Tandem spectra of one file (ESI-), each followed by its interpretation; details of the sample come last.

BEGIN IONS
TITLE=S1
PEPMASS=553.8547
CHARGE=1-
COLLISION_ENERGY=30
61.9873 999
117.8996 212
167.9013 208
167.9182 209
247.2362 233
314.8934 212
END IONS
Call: Likely inorganic or metal-containing ion. Estimated probability 0.65. Retention time: 5.4 min.

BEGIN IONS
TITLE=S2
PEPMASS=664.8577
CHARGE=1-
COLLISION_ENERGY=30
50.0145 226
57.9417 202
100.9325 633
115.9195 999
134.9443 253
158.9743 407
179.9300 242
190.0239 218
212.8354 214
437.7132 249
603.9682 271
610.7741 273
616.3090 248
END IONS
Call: Likely inorganic or metal-containing ion. Estimated probability 0.65. Retention time: 5.4 min.

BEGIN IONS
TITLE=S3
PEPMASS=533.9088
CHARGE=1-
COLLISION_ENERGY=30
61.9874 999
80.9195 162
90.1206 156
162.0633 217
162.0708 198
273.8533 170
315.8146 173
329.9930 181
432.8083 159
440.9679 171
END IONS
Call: Likely inorganic or metal-containing ion. Estimated probability 0.65. Retention time: 5.5 min.

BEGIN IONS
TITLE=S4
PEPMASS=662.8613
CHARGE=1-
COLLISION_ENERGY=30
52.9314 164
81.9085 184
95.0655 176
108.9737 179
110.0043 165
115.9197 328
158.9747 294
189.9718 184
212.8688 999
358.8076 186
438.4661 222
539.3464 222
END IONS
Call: Likely inorganic or metal-containing ion. Estimated probability 0.65. Retention time: 5.6 min.

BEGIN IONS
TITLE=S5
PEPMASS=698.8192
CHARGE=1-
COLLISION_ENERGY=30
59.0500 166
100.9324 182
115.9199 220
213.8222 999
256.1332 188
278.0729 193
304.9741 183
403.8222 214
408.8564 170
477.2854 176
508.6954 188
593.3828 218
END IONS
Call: Likely inorganic or metal-containing ion. Estimated probability 0.65. Retention time: 5.4 min.

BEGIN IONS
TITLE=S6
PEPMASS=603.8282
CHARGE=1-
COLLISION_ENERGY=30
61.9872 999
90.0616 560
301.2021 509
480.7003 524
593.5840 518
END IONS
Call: Likely inorganic or metal-containing ion. Estimated probability 0.65. Retention time: 5.5 min.

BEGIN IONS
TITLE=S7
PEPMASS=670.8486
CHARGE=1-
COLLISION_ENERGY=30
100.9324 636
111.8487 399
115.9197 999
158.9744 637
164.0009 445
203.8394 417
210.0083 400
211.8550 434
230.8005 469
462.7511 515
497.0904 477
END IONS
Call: Likely inorganic or metal-containing ion. Estimated probability 0.65. Retention time: 5.4 min.

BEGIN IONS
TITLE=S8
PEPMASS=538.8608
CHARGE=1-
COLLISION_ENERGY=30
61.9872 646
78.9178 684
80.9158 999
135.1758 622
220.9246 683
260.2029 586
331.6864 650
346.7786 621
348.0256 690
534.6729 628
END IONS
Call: Likely inorganic or metal-containing ion. Estimated probability 0.65. Retention time: 5.6 min.

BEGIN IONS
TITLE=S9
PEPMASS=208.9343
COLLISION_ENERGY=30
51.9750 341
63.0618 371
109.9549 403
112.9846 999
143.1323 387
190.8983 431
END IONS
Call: Likely inorganic or metal-containing ion. Estimated probability 0.65. Retention time: 5.7 min.

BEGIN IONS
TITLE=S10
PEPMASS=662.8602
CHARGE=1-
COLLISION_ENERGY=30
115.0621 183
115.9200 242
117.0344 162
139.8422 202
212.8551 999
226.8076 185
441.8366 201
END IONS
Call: Likely inorganic or metal-containing ion. Estimated probability 0.65. Retention time: 5.5 min.

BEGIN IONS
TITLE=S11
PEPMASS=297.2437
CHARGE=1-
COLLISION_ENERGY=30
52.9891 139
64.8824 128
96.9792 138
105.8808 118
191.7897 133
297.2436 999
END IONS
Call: Ion formula probably C18H33O3-. The spectrum may be mixed. Retention time: 5.4 min.

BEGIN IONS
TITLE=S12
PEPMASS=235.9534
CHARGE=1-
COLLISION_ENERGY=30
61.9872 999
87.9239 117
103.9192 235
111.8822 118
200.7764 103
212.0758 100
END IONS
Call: Likely inorganic or metal-containing ion. Estimated probability 0.65. The spectrum may be mixed. Retention time: 5.4 min.

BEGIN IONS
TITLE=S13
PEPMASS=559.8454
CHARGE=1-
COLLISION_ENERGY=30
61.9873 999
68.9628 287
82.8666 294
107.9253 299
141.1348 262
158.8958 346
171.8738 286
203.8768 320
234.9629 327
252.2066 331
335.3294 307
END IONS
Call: Likely inorganic or metal-containing ion. Estimated probability 0.65. Retention time: 5.5 min.

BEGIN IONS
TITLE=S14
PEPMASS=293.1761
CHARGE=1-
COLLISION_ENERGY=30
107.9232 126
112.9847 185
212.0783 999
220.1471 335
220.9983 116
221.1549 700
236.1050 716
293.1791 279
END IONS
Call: The ion is C17H25O4-. Estimated probability 0.95. Retention time: 5.6 min.

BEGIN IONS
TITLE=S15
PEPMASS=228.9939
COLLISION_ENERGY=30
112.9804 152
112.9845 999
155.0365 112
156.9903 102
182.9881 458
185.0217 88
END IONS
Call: Neutral losses: CH2O2 to 182.9881. The ion is C4H3F6O4-. This scan alone may not settle the call. Estimated probability 0.95. Retention time: 5.5 min.

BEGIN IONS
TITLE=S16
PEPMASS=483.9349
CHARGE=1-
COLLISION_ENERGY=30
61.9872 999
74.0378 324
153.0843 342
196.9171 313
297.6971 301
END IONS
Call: Likely inorganic or metal-containing ion. Estimated probability 0.65. Retention time: 5.6 min.

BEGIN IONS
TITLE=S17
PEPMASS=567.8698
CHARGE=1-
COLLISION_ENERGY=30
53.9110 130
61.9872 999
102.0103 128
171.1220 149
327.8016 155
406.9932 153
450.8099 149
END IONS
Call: Likely inorganic or metal-containing ion. Estimated probability 0.65. Retention time: 5.5 min.

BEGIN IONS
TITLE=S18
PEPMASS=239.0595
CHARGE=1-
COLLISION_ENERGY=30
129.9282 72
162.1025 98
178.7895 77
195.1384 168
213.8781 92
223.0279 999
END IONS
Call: Candidate ion formulas, none certain: C8H15O6S- (score 0.26, explains 39%). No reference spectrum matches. Retention time: 5.4 min.

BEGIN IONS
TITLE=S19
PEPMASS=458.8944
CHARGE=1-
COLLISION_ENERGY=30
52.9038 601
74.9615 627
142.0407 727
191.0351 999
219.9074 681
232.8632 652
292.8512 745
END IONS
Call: Likely inorganic or metal-containing ion. Estimated probability 0.65. Retention time: 5.4 min.

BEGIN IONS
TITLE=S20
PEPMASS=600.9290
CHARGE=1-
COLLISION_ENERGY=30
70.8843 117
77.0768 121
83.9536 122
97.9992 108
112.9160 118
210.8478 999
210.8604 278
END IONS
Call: Likely inorganic or metal-containing ion. Estimated probability 0.65. Retention time: 5.5 min.

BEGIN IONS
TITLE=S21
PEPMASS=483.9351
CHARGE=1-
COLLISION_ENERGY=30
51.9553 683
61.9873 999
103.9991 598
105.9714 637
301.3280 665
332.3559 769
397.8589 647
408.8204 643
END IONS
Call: Likely inorganic or metal-containing ion. Estimated probability 0.65. Retention time: 5.5 min.

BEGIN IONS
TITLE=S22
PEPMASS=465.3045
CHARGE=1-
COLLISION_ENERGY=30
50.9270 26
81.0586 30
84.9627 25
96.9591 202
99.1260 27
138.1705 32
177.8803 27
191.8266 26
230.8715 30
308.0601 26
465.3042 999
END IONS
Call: Tentatively cholesterol sulfate, CC(C)CCCC(C)C1CCC2C3CC=C4CC(OS(=O)(=O)O)CCC4(C)C3CCC12C or a related isomer (C27H46O4S, [M-H]-). Retention time: 5.6 min.

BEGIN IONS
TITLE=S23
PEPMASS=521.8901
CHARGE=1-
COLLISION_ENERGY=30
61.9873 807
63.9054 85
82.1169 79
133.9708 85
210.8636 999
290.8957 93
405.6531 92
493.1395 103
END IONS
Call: Likely inorganic or metal-containing ion. Estimated probability 0.65. Retention time: 5.4 min.

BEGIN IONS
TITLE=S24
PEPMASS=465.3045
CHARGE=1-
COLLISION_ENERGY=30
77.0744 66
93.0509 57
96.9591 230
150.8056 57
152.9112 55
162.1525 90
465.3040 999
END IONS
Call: Ion formula probably C27H45O4S-. This scan alone may not settle the call. Retention time: 5.4 min.

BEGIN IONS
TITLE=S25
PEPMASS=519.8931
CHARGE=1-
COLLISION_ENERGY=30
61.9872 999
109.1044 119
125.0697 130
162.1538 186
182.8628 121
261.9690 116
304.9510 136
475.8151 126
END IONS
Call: Likely inorganic or metal-containing ion. Estimated probability 0.65. Retention time: 5.4 min.

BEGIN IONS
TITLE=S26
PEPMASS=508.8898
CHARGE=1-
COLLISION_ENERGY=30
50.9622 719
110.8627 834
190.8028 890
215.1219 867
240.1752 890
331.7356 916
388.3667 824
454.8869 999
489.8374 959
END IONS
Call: Likely inorganic or metal-containing ion. Estimated probability 0.65. Retention time: 5.6 min.

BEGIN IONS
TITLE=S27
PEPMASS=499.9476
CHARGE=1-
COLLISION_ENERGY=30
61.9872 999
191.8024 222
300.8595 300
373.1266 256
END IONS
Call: Likely inorganic or metal-containing ion. Estimated probability 0.65. Retention time: 5.6 min.

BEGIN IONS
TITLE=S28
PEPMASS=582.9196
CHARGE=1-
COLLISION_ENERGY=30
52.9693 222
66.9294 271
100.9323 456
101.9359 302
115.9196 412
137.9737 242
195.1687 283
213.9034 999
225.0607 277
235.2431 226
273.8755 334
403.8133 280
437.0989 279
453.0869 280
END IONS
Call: Likely inorganic or metal-containing ion. Estimated probability 0.65. Retention time: 5.6 min.

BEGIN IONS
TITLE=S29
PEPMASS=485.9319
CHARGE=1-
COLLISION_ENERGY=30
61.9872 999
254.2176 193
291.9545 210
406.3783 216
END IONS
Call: Likely inorganic or metal-containing ion. Estimated probability 0.65. Retention time: 5.4 min.

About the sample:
Instrument: Thermo Q Exactive HF-X Orbitrap
Preparation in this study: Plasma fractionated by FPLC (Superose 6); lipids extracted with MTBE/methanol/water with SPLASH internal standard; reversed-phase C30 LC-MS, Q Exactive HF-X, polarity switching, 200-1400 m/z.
Run type: pooled QC
Method: reversed phase C30, polarity switching
Sample: sample source: Plasma VLDL Fraction; material: Blood (plasma); sec fraction: QC Pool
Dataset: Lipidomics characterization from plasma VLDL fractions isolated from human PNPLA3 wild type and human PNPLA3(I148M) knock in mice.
